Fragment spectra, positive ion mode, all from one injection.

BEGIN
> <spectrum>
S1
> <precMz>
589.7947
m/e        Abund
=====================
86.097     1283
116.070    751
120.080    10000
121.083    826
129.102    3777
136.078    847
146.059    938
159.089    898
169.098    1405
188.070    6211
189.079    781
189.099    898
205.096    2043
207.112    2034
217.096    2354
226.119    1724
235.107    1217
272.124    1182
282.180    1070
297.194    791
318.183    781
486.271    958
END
Low-mass fragments fit 129.102 C6H13N2O+, 120.080 C8H10N+, 116.070 C5H10NO2+, 86.097 C5H12N+. Possible markers: 120.080 (phenylalanine immonium). RT = 3.8 min

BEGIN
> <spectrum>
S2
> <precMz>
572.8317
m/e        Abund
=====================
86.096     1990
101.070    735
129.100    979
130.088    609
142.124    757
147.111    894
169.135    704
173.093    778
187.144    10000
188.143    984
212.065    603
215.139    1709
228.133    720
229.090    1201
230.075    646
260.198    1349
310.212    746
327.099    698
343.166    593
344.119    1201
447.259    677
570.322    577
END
Low-mass fragments fit 101.070 C4H9N2O+, 86.096 C5H12N+. Possible markers: 86.096 (leucine or isoleucine immonium). RT = 3.8 min

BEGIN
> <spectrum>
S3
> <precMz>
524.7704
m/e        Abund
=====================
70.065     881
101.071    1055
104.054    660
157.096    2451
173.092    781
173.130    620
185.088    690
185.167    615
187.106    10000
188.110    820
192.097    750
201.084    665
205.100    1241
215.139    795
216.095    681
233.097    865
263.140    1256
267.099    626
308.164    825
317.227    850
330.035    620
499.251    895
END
Low-mass fragments fit 173.092 C7H13N2O3+, 101.071 C4H9N2O+, 70.065 C4H8N+. RT = 3.9 min

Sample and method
Sample origin: Acinonyx jubatus
MS platform: maXis
Run details: health: healthy; time: Pre-transition; material: feces; method: C18 positive ESI maXis; treatment: diet change to new meat diet
Title: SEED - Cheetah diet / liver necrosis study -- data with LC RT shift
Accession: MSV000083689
